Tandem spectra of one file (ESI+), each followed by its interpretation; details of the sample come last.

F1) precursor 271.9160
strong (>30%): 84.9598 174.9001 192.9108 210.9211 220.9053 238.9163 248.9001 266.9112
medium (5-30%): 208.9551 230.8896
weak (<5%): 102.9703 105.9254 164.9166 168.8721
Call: Reads as inorganic or metal-containing ion. RT = 7.2 min

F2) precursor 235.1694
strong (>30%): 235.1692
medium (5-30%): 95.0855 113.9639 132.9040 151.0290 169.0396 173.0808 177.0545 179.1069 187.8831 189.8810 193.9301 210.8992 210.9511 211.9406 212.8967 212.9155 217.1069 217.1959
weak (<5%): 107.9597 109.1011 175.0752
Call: Likely formula C15H22O2 ([M+H]+, ion C15H23O2+). RT = 7.2 min

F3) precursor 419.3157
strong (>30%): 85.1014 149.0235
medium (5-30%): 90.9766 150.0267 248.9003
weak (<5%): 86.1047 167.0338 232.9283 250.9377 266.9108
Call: Tentatively Diisononyl phthalate, CC(C)CCCCCCOC(=O)c1ccccc1C(=O)OCCCCCCC(C)C or a related isomer (C26H42O4, [M+H]+). Likely class: Benzene and substituted derivatives. RT = 7.2 min.
Annotated peaks: 85.1014 C6H13+ | 149.0235 C8H5O3+ | 167.0338 C8H7O4+
Possible structures for C26H42O4 [M+H]+ (probability): 0.63 Diisononyl phthalate, CC(C)CCCCCCOC(=O)c1ccccc1C(=O)OCCCCCCC(C)C | 0.04 Bis(3,5,5-trimethylhexyl) phthalate, CC(CCOC(=O)c1ccccc1C(=O)OCCC(C)CC(C)(C)C)CC(C)(C)C | 0.33 other

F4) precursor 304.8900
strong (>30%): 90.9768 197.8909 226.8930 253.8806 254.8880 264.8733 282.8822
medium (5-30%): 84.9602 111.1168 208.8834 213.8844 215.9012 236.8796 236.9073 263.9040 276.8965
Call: Reads as inorganic or metal-containing ion. RT = 7.2 min

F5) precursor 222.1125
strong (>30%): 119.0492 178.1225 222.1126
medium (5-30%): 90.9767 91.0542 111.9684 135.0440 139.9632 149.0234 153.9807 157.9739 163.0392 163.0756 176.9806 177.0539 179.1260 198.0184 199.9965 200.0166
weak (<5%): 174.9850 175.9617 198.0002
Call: Best ion formula, uncertain: C12H16NO3+. RT = 7.2 min.
Annotated peaks: 91.0542 C7H7+ | 119.0492 C8H7O+ | 135.0440 C8H7O2+ loss of C4H9NO | 149.0234 C8H5O3+ loss of C4H11N | 163.0392 C9H7O3+ loss of C3H9N | 163.0756 C10H11O2+ loss of C2H5NO | 177.0539 C10H9O3+ loss of C2H7N | 178.1225 C11H16NO+ loss of CO2 | 222.1126 C12H16NO3+ (precursor)

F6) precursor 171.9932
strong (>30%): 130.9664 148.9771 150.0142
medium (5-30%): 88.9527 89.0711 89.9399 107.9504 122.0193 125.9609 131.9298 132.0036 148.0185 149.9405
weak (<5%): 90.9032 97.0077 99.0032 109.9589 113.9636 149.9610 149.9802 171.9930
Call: Reads as inorganic or metal-containing ion. RT = 7.2 min

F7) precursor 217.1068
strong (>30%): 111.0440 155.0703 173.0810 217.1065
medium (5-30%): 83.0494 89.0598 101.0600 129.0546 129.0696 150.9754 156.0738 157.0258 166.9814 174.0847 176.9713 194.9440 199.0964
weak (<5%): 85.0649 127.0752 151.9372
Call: Tentatively Lactone G (AA-DEG), O=C1CCCCC(=O)OCCOCCO1 or a related isomer (C10H16O5, [M+H]+). RT = 7.2 min.
Annotated peaks: 83.0494 C5H7O+ | 89.0598 C4H9O2+ | 101.0600 C5H9O2+ | 111.0440 C6H7O2+ | 129.0546 C6H9O3+ loss of C4H8O2 | 155.0703 C8H11O3+ loss of C2H6O2 | 173.0810 C8H13O4+ loss of C2H4O | 199.0964 C10H15O4+ loss of H2O | 217.1065 C10H17O5+ (precursor)
Possible structures for C10H16O5 [M+H]+ (probability): 0.31 Lactone G (AA-DEG), O=C1CCCCC(=O)OCCOCCO1 | 0.69 other

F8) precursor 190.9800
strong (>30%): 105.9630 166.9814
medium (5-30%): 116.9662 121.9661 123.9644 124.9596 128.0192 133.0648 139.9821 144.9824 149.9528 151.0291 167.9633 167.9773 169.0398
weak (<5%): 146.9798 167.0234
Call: Reads as inorganic or metal-containing ion. RT = 7.3 min

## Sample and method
MS platform: Q Exactive
Run type: blank
Title: ONR RatStudy
